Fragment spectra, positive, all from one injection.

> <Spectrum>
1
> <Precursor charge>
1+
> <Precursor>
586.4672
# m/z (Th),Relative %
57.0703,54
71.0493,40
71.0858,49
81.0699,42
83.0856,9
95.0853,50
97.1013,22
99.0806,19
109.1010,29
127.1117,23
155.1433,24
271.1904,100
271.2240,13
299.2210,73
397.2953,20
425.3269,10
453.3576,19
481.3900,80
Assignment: Best ion formula, uncertain: C33H64NO7+. RT 9.7 min.
Annotated peaks: 57.0703 C4H9+; 71.0493 C4H7O+; 71.0858 C5H11+; 81.0699 C6H9+; 83.0856 C6H11+; 95.0853 C7H11+; 97.1013 C7H13+; 99.0806 C6H11O+; 109.1010 C8H13+; 127.1117 C8H15O+; 155.1433 C10H19O+; 271.1904 C15H27O4+; 299.2210 C17H31O4+; 397.2953 C23H41O5+ (loss of C10H23NO2); 425.3269 C25H45O5+ (loss of C8H19NO2); 453.3576 C27H49O5+ (loss of C6H15NO2); 481.3900 C29H53O5+ (loss of C4H11NO2)

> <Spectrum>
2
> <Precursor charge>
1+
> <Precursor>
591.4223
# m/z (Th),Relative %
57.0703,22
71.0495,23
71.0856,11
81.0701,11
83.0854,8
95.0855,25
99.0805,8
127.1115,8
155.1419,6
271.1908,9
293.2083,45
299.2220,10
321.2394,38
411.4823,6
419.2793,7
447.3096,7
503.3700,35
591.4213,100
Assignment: Best ion formula, uncertain: C33H60NaO7+. RT 9.7 min.
Annotated peaks: 57.0703 C4H9+; 71.0495 C4H7O+; 71.0856 C5H11+; 81.0701 C6H9+; 83.0854 C6H11+; 95.0855 C7H11+; 99.0805 C6H11O+; 127.1115 C8H15O+; 271.1908 C15H27O4+; 293.2083 C16H30NaO3+; 299.2220 C17H31O4+; 321.2394 C18H34NaO3+; 447.3096 C25H44NaO5+ (loss of C8H16O2); 503.3700 C29H52NaO5+ (loss of C4H8O2); 591.4213 C33H60NaO7+ (precursor)

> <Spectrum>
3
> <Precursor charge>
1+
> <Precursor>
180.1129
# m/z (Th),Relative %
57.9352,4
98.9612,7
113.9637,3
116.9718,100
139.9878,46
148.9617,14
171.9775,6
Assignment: Likely inorganic or metal-containing ion. A better scan would help confirm this. Confidence 0.78. RT 9.5 min.

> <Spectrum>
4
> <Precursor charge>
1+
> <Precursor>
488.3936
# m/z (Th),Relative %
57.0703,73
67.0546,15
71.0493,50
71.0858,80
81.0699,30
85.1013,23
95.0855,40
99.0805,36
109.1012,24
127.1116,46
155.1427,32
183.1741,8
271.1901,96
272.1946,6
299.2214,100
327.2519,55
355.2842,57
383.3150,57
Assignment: Best ion formula, uncertain: C27H54NO6+. RT 9.7 min.
Annotated peaks: 57.0703 C4H9+; 67.0546 C5H7+; 71.0493 C4H7O+; 71.0858 C5H11+; 81.0699 C6H9+; 85.1013 C6H13+; 95.0855 C7H11+; 99.0805 C6H11O+; 109.1012 C8H13+; 127.1116 C8H15O+; 155.1427 C10H19O+; 183.1741 C12H23O+; 271.1901 C15H27O4+; 299.2214 C17H31O4+ (loss of C10H23NO2); 327.2519 C19H35O4+ (loss of C8H19NO2); 355.2842 C21H39O4+ (loss of C6H15NO2); 383.3150 C23H43O4+ (loss of C4H11NO2)

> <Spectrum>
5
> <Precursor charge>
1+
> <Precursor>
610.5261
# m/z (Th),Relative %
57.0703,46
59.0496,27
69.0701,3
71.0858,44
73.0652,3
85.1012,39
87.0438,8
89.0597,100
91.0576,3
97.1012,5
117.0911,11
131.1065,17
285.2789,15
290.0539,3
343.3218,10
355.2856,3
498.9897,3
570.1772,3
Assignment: [M+NH4]+ of C33H68O8; a weak lead is CCCCCCCCCCCCCCOCC(C)OCC(C)OCC(C)OCC(C)OCC(C)OCCOCCO or something close to it. Likely class: Organooxygen compounds. Confidence 0.52. RT 9.5 min.
Annotated peaks: 57.0703 C4H9+; 59.0496 C3H7O+; 71.0858 C5H11+; 85.1012 C6H13+; 87.0438 C4H7O2+; 97.1012 C7H13+; 117.0911 C6H13O2+; 131.1065 C7H15O2+; 285.2789 C18H37O2+
Ranked candidates for C33H68O8 [M+NH4]+: 0.20 CCCCCCCCCCCCCCCOCC(C)OCC(C)OCC(C)OCC(C)OCCOCCOCCO; 0.11 CCCCCCCCCCCCCCOCC(C)OCC(C)OCC(C)OCC(C)OCC(C)OCCOCCO; 0.69 not listed

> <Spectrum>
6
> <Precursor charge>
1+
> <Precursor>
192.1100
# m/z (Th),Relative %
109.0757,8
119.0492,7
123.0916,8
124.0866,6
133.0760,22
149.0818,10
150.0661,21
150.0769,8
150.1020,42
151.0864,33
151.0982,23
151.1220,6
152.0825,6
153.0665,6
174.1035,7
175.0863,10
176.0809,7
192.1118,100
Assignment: Fragments with one fitting formula: 150.1020 C8H12N3+, 124.0866 C6H10N3+, 123.0916 C7H11N2+, 109.0757 C6H9N2+. RT 9.6 min.

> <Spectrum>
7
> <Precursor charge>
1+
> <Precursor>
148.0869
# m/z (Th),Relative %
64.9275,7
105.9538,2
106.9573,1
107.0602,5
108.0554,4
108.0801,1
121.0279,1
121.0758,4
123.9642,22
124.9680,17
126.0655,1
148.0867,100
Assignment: Ion C8H10N3+, likely [M+H]+ of C8H9N3; structure open. RT 9.7 min.

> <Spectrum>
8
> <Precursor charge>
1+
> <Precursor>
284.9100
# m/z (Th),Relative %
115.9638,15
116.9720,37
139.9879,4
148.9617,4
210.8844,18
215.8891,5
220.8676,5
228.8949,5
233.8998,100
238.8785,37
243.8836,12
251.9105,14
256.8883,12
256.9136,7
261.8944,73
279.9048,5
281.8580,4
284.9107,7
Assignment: Likely inorganic or metal-containing ion. Confidence 0.80. RT 9.7 min.

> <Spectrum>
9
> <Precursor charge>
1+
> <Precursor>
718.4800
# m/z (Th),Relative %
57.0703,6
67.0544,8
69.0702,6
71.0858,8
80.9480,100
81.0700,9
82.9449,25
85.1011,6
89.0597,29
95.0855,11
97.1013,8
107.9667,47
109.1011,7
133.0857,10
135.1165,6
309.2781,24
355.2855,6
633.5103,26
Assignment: Fragments with one fitting formula: 135.1165 C10H15+, 133.0857 C6H13O3+, 109.1011 C8H13+, 97.1013 C7H13+, 95.0855 C7H11+, 89.0597 C4H9O2+, 85.1011 C6H13+, 81.0700 C6H9+, 71.0858 C5H11+, 69.0702 C5H9+, 67.0544 C5H7+, 57.0703 C4H9+. RT 9.6 min.

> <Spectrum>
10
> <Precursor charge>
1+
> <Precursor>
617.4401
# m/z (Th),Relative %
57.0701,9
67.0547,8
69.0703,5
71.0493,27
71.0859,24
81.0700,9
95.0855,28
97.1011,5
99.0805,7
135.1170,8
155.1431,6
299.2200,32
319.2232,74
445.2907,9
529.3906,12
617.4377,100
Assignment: Fragments with one fitting formula: 155.1431 C10H19O+, 135.1170 C10H15+, 99.0805 C6H11O+, 97.1011 C7H13+, 95.0855 C7H11+, 81.0700 C6H9+, 71.0859 C5H11+, 71.0493 C4H7O+, 69.0703 C5H9+, 67.0547 C5H7+, 57.0701 C4H9+. RT 9.8 min.

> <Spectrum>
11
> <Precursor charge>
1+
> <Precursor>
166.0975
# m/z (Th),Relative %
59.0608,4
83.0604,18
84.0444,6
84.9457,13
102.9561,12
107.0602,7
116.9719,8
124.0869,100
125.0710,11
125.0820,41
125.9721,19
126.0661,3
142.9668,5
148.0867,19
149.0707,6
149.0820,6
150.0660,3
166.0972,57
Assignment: Ion C8H12N3O+, likely [M+H]+ of C8H11N3O; structure open. Confidence 0.86. RT 9.6 min.
Annotated peaks: 83.0604 C4H7N2+ (loss of C4H5NO); 84.0444 C4H6NO+ (loss of C4H6N2); 107.0602 C6H7N2+ (loss of C2H5NO); 124.0869 C6H10N3+ (loss of C2H2O); 125.0710 C6H9N2O+ (loss of C2H3N); 148.0867 C8H10N3+ (loss of H2O); 149.0707 C8H9N2O+ (loss of NH3); 166.0972 C8H12N3O+ (precursor)
Ranked candidates for C8H11N3O [M+H]+: 0.09 N-(2,5-dimethylpyrimidin-4-yl)acetamide, CC(=O)Nc1nc(C)ncc1C (in silico); 0.04 CC(=O)Nc1cnc(C)nc1C (in silico); 0.04 CC(=O)Nc1nc(C)cnc1C (in silico); 0.83 not listed

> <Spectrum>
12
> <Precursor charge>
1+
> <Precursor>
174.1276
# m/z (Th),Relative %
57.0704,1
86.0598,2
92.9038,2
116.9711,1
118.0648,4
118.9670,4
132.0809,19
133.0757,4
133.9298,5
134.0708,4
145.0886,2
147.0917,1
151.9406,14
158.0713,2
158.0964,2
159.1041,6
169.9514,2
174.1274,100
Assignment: [M+H]+ of C12H15N, probably 2,2,4-Trimethyl-1,2-dihydroquinoline, CC1=CC(C)(C)Nc2ccccc21. RT 9.6 min.

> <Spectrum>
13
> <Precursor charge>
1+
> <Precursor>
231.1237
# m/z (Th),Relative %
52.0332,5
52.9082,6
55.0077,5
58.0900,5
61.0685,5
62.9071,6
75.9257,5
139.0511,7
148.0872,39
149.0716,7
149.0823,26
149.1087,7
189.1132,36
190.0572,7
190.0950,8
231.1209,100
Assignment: Candidate ion formulas, none certain: C12H15N4O+ (score 0.43, explains 42%). Neutral losses: C2H2O to 189.1132. Fragments with one fitting formula: 149.0823 C7H9N4+. RT 9.5 min.

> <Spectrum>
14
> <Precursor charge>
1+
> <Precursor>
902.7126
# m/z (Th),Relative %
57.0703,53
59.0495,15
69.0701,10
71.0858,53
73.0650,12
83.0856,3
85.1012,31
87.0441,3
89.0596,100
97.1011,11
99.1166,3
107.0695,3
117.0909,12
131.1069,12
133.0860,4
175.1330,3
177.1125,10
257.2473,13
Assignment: Fragments with one fitting formula: 131.1069 C7H15O2+, 117.0909 C6H13O2+, 97.1011 C7H13+, 89.0596 C4H9O2+, 85.1012 C6H13+, 73.0650 C4H9O+, 71.0858 C5H11+, 69.0701 C5H9+, 59.0495 C3H7O+, 57.0703 C4H9+. RT 9.6 min.

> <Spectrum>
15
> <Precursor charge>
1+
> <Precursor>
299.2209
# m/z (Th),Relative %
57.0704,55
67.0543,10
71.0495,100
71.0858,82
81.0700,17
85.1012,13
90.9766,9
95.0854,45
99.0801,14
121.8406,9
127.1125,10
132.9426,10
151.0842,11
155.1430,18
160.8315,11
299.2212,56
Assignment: Best ion formula, uncertain: C17H31O4+. RT 9.7 min.
Annotated peaks: 57.0704 C4H9+; 67.0543 C5H7+; 71.0495 C4H7O+; 71.0858 C5H11+; 81.0700 C6H9+; 85.1012 C6H13+; 95.0854 C7H11+; 99.0801 C6H11O+; 127.1125 C8H15O+ (loss of C9H16O3); 155.1430 C10H19O+ (loss of C7H12O3); 299.2212 C17H31O4+ (precursor)

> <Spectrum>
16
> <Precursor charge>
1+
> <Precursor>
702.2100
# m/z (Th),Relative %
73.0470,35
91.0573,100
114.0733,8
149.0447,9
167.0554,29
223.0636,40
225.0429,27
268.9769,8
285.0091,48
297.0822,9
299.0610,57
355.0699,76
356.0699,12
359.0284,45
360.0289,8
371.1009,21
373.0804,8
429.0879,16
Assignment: Likely siloxane background ion. Confidence 0.95. RT 9.6 min.

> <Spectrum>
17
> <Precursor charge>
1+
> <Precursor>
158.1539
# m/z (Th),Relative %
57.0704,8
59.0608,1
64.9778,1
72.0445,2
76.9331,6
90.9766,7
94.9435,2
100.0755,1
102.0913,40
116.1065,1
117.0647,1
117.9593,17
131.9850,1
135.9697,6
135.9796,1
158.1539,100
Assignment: Ion C9H20NO+, likely [M+H]+ of C9H19NO; structure open. Confidence 0.77. RT 9.6 min.
Annotated peaks: 57.0704 C4H9+ (loss of C5H11NO); 72.0445 C3H6NO+ (loss of C6H14); 102.0913 C5H12NO+ (loss of C4H8); 158.1539 C9H20NO+ (precursor)

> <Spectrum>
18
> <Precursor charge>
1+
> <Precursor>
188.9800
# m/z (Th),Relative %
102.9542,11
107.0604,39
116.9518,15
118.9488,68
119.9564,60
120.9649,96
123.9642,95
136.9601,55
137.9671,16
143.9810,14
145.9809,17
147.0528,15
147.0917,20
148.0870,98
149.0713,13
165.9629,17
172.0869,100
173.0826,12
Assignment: Likely inorganic or metal-containing ion. A better scan would help confirm this. Confidence 0.78. RT 9.7 min.

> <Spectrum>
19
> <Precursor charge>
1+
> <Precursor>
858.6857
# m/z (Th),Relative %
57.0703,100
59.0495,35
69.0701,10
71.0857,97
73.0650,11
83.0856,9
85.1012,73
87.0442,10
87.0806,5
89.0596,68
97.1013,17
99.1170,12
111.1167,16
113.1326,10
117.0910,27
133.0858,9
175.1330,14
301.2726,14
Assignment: Ion C45H96NO13+, likely [M+NH4]+ of C45H92O13; structure open. Likely class: Organooxygen compounds. Confidence 0.82. RT 9.7 min.
Annotated peaks: 57.0703 C4H9+; 59.0495 C3H7O+; 69.0701 C5H9+; 71.0857 C5H11+; 73.0650 C4H9O+; 83.0856 C6H11+; 85.1012 C6H13+; 87.0442 C4H7O2+; 87.0806 C5H11O+; 97.1013 C7H13+; 99.1170 C7H15+; 111.1167 C8H15+; 113.1326 C8H17+; 117.0910 C6H13O2+; 175.1330 C9H19O3+; 301.2726 C18H37O3+
Ranked candidates for C45H92O13 [M+NH4]+: 0.13 CCCCCCCCCCCCOCCOCCOCCOCCOCCOCCOCCOCCOCCOCCOCCOCCOCCCCCCCCC (in silico); 0.07 CCCCCCCCCCCCCCCOCC(C)OCC(C)OCC(C)OCC(C)OCC(C)OCC(C)OCCOCCOCCOCCOCCOCCO; 0.80 not listed

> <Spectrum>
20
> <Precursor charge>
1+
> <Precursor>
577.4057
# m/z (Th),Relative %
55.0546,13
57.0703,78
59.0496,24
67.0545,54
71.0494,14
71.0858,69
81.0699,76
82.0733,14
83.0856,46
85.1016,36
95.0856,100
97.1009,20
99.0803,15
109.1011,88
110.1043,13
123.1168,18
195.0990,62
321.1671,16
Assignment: Best ion formula, uncertain: C32H58NaO7+. RT 9.7 min.
Annotated peaks: 55.0546 C4H7+; 57.0703 C4H9+; 59.0496 C3H7O+; 67.0545 C5H7+; 71.0494 C4H7O+; 71.0858 C5H11+; 81.0699 C6H9+; 83.0856 C6H11+; 85.1016 C6H13+; 95.0856 C7H11+; 97.1009 C7H13+; 99.0803 C6H11O+; 109.1011 C8H13+; 123.1168 C9H15+; 195.0990 C9H16NaO3+; 321.1671 C16H26NaO5+

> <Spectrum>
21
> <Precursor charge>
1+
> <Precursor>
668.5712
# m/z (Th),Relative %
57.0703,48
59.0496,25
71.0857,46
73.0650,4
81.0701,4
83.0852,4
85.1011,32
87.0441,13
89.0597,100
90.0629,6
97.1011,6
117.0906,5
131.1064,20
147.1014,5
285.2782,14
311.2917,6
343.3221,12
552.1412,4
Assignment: Fragments with one fitting formula: 147.1014 C7H15O3+, 131.1064 C7H15O2+, 97.1011 C7H13+, 89.0597 C4H9O2+, 87.0441 C4H7O2+, 85.1011 C6H13+, 71.0857 C5H11+, 59.0496 C3H7O+, 57.0703 C4H9+. RT 9.7 min.

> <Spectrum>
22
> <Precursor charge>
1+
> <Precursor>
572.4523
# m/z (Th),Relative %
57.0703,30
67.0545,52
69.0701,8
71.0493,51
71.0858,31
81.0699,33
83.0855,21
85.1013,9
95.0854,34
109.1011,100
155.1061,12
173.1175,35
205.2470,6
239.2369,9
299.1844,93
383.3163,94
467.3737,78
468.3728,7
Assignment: Best ion formula, uncertain: C32H62NO7+. RT 9.8 min.
Annotated peaks: 57.0703 C4H9+; 67.0545 C5H7+; 69.0701 C5H9+; 71.0493 C4H7O+; 71.0858 C5H11+; 81.0699 C6H9+; 83.0855 C6H11+; 85.1013 C6H13+; 95.0854 C7H11+; 109.1011 C8H13+; 155.1061 C9H15O2+; 173.1175 C9H17O3+; 239.2369 C16H31O+; 299.1844 C16H27O5+; 383.3163 C23H43O4+ (loss of C9H19NO3); 467.3737 C28H51O5+ (loss of C4H11NO2)

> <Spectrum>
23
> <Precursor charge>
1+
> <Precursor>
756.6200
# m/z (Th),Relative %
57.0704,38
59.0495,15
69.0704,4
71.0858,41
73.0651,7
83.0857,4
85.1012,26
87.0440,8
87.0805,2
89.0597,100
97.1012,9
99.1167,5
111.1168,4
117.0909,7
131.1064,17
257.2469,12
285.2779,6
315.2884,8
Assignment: [M+NH4]+ of C40H82O11; a weak lead is CCCCCCCCCCCCCCCOCC(C)OCC(C)OCC(C)OCC(C)OCC(C)OCCOCCOCCOCCOCCO or something close to it. Likely class: Organooxygen compounds. Confidence 0.52. RT 9.6 min.
Annotated peaks: 57.0704 C4H9+; 59.0495 C3H7O+; 69.0704 C5H9+; 71.0858 C5H11+; 73.0651 C4H9O+; 83.0857 C6H11+; 85.1012 C6H13+; 87.0440 C4H7O2+; 97.1012 C7H13+; 99.1167 C7H15+; 111.1168 C8H15+; 117.0909 C6H13O2+; 131.1064 C7H15O2+; 257.2469 C16H33O2+; 285.2779 C18H37O2+; 315.2884 C19H39O3+

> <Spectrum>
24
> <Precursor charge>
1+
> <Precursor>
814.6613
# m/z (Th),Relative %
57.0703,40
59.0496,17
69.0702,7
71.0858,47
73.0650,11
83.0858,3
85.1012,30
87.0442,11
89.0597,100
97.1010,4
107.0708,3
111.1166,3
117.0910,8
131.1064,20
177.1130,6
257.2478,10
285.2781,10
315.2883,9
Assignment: [M+NH4]+ of C43H88O12; a weak lead is CCCCCCCCCCCCCCCCCCOCCOCCOCCCCCOCCOCCOCCOCCOCCOCCOCCOCCO or something close to it. Confidence 0.51. RT 9.7 min.
Annotated peaks: 57.0703 C4H9+; 59.0496 C3H7O+; 69.0702 C5H9+; 71.0858 C5H11+; 73.0650 C4H9O+; 85.1012 C6H13+; 87.0442 C4H7O2+; 97.1010 C7H13+; 117.0910 C6H13O2+; 131.1064 C7H15O2+; 257.2478 C16H33O2+; 285.2781 C18H37O2+; 315.2883 C19H39O3+

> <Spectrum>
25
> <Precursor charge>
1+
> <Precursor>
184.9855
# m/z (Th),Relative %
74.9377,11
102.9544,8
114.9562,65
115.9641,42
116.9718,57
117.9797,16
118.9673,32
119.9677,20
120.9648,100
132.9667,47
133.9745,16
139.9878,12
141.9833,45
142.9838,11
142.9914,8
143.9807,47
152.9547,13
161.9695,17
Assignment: Likely inorganic or metal-containing ion. Confidence 0.80. RT 9.7 min.

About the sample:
Source given for the study: food fermentation metagenome
Acquired on: Q Exactive
Preparation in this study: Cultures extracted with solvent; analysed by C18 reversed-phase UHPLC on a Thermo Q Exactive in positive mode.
Sample: method: C18 RP-UHPLC positive, Q Exactive; treatment: monoculture
Study: cheese cultures - Jan 2018
Keywords: cheese, bacteria, fungi, untargeted
